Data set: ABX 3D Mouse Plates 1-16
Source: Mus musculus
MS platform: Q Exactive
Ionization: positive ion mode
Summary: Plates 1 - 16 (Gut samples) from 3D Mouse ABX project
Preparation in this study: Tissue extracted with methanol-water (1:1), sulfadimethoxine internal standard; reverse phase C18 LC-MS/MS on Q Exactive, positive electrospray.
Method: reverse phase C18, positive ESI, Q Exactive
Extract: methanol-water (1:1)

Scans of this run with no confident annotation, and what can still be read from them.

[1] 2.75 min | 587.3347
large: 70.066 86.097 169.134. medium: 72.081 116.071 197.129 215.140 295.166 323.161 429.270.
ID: Low-mass fragments fit 169.134 C9H17N2O+, 116.071 C5H10NO2+, 86.097 C5H12N+, 72.081 C4H10N+, 70.066 C4H8N+. Often a marker: 86.097 (leucine or isoleucine immonium), 70.066 (proline immonium); isomers are possible.

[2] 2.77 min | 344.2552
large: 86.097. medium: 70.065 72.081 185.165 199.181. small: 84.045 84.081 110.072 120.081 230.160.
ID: Tentatively Val-Leu-Ile, CCC(C)C(NC(=O)C(CC(C)C)NC(=O)C(N)C(C)C)C(=O)O or a related isomer (C17H33N3O4, [M+H]+). Likely class: Polypeptides. Confidence 0.51.
Candidates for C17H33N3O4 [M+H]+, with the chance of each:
Val-Ile-Ile, CCC(C)C(NC(=O)C(NC(=O)C(N)C(C)C)C(C)CC)C(=O)O (0.06)
Val-Ile-Leu, CCC(C)C(NC(=O)C(N)C(C)C)C(=O)NC(CC(C)C)C(=O)O (0.04)
Val-Leu-Ile, CCC(C)C(NC(=O)C(CC(C)C)NC(=O)C(N)C(C)C)C(=O)O (0.03)
not listed (0.87)
Fragment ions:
199.181 = C11H23N2O+
185.165 = C10H21N2O+
110.072 = C5H8N3+
86.097 = C5H12N+
84.045 = C4H6NO+
72.081 = C4H10N+
70.065 = C4H8N+

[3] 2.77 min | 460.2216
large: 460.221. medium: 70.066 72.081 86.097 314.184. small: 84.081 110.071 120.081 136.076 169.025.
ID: Ion C25H31N3NaO4+, likely [M+Na]+ of C25H31N3O4; structure open. Confidence 0.75.
Candidates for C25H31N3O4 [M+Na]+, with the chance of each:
Dicoumaroyl Spermidine, O=C(C=Cc1ccc(O)cc1)NCCCCNCCCNC(=O)C=Cc1ccc(O)cc1 (0.14)
O=C1CC(c2ccc(O)cc2)NCCCN(C(=O)C=Cc2ccc(O)cc2)CCCCN1 (0.13)
Lunarine, O=C1CCC23C=CC(=O)NCCCCNCCCNC(=O)C=Cc4ccc(c2c4)OC3C1 (0.08)
not listed (0.65)
Fragment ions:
460.221 = C25H31N3NaO4+ (precursor)
314.184 = C16H25N3NaO2+
136.076 = C8H10NO+
120.081 = C8H10N+
110.071 = C5H8N3+
86.097 = C5H12N+
84.081 = C5H10N+
72.081 = C4H10N+
70.066 = C4H8N+

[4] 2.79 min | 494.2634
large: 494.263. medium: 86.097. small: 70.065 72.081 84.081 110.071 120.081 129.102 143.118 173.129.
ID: Ion C26H37N3NaO5+, likely [M+Na]+ of C26H37N3O5; structure open. Likely class: Phenols. This ion alone may not settle the call. Confidence 0.88.
Fragment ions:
494.263 = C26H37N3NaO5+ (precursor)
173.129 = C8H17N2O2+
143.118 = C7H15N2O+
129.102 = C6H13N2O+
120.081 = C8H10N+
110.071 = C5H8N3+
86.097 = C5H12N+
84.081 = C5H10N+
72.081 = C4H10N+
70.065 = C4H8N+

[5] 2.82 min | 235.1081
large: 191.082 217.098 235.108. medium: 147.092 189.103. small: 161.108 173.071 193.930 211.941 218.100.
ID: Tentatively 4-(2-hydroxyethyl)-6,7-dimethyl-1H-quinoxaline-2,3-dione, Cc1cc2[nH]c(=O)c(=O)n(CCO)c2cc1C (C12H14N2O3, [M+H]+). Confidence 0.56.
Candidates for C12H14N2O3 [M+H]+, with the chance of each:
4-(2-hydroxyethyl)-6,7-dimethyl-1H-quinoxaline-2,3-dione, Cc1cc2[nH]c(=O)c(=O)n(CCO)c2cc1C (0.56)
not listed (0.44)
Fragment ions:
235.108 = C12H15N2O3+ (precursor)
217.098 = C12H13N2O2+ loss of H2O
191.082 = C10H11N2O2+ loss of C2H4O
189.103 = C11H13N2O+ loss of CH2O2
173.071 = C10H9N2O+ loss of C2H6O2
147.092 = C9H11N2+ loss of C3H4O3

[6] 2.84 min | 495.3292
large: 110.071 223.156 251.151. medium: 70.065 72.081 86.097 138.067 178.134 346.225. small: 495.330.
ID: Ion C24H43N6O5+, likely [M+H]+ of C24H42N6O5; structure open. Confidence 0.86.
Fragment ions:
495.330 = C24H43N6O5+ (precursor)
346.225 = C18H28N5O2+
251.151 = C12H19N4O2+
223.156 = C11H19N4O+
178.134 = C10H16N3+
138.067 = C6H8N3O+
110.071 = C5H8N3+
86.097 = C5H12N+
72.081 = C4H10N+
70.065 = C4H8N+

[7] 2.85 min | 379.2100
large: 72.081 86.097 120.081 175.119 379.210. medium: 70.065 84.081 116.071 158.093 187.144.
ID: Low-mass fragments fit 158.093 C6H12N3O2+, 120.081 C8H10N+, 116.071 C5H10NO2+, 86.097 C5H12N+, 84.081 C5H10N+, 72.081 C4H10N+, 70.065 C4H8N+. Often a marker: 120.081 (phenylalanine immonium), 86.097 (leucine or isoleucine immonium), 84.081 (lysine or pipecolate immonium); isomers are possible. Formula candidates: C17H27N6O4+ 0.16.

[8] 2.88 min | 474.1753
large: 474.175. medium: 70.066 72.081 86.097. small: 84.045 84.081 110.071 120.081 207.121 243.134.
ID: Low-mass fragments fit 120.081 C8H10N+, 110.071 C5H8N3+, 86.097 C5H12N+, 84.081 C5H10N+, 84.045 C4H6NO+, 72.081 C4H10N+, 70.066 C4H8N+. Often a marker: 120.081 (phenylalanine immonium), 110.071 (histidine immonium), 86.097 (leucine or isoleucine immonium); isomers are possible.

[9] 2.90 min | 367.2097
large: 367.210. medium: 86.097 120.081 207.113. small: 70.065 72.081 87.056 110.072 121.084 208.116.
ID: Low-mass fragments fit 120.081 C8H10N+, 87.056 C3H7N2O+, 86.097 C5H12N+, 72.081 C4H10N+, 70.065 C4H8N+. Often a marker: 120.081 (phenylalanine immonium), 86.097 (leucine or isoleucine immonium), 70.065 (proline immonium); isomers are possible.

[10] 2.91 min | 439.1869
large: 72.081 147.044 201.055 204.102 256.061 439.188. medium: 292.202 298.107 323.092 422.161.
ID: Ion C24H27N2O6+, likely [M+H]+ of C24H26N2O6; structure open. A better scan would help confirm this. Confidence 0.76.
Fragment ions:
439.188 = C24H27N2O6+ (precursor)
422.161 = C24H24NO6+ loss of NH3
323.092 = C19H15O5+
298.107 = C17H16NO4+
256.061 = C14H10NO4+
204.102 = C12H14NO2+
201.055 = C12H9O3+
147.044 = C9H7O2+
72.081 = C4H10N+

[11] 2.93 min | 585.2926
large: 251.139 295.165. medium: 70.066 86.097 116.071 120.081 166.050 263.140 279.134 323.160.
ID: Low-mass fragments fit 120.081 C8H10N+, 116.071 C5H10NO2+, 86.097 C5H12N+, 70.066 C4H8N+. Often a marker: 120.081 (phenylalanine immonium), 86.097 (leucine or isoleucine immonium), 70.066 (proline immonium); isomers are possible.

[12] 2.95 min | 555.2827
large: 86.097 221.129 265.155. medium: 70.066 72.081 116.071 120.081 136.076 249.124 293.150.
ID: Ion C29H39N4O7+, likely [M+H]+ of C29H38N4O7; structure open. Likely class: Carboxylic acids and derivatives. Confidence 0.89.
Fragment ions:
293.150 = C15H21N2O4+
265.155 = C14H21N2O3+
249.124 = C13H17N2O3+
221.129 = C12H17N2O2+
136.076 = C8H10NO+
120.081 = C8H10N+
116.071 = C5H10NO2+
86.097 = C5H12N+
72.081 = C4H10N+
70.066 = C4H8N+

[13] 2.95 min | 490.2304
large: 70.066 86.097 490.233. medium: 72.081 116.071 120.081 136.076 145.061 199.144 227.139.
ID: Ion C26H33N3NaO5+, likely [M+Na]+ of C26H33N3O5; structure open. This ion alone may not settle the call. Confidence 0.74.
Fragment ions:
490.233 = C26H33N3NaO5+ (precursor)
227.139 = C11H19N2O3+
199.144 = C10H19N2O2+
145.061 = C5H9N2O3+
136.076 = C8H10NO+
120.081 = C8H10N+
116.071 = C5H10NO2+
86.097 = C5H12N+
72.081 = C4H10N+
70.066 = C4H8N+

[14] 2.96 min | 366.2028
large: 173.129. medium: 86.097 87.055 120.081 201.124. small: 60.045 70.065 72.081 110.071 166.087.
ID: Tentatively Ser-Leu-Phe, CC(C)CC(NC(=O)C(N)CO)C(=O)NC(Cc1ccccc1)C(=O)O or a related isomer (C18H27N3O5, [M+H]+). Likely class: Polypeptides. Confidence 0.53.
Candidates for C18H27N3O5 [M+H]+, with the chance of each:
Ser-Leu-Phe, CC(C)CC(NC(=O)C(N)CO)C(=O)NC(Cc1ccccc1)C(=O)O (0.26)
Ser-Ile-Phe, CCC(C)C(NC(=O)C(N)CO)C(=O)NC(Cc1ccccc1)C(=O)O (0.07)
not listed (0.67)
Fragment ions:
201.124 = C9H17N2O3+
173.129 = C8H17N2O2+
166.087 = C9H12NO2+
120.081 = C8H10N+
87.055 = C3H7N2O+
86.097 = C5H12N+
72.081 = C4H10N+
70.065 = C4H8N+
60.045 = C2H6NO+

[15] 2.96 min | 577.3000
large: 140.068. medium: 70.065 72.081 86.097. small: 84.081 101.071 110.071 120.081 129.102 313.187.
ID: Tentative composition C27H41N6O8+. This ion alone may not settle the call.
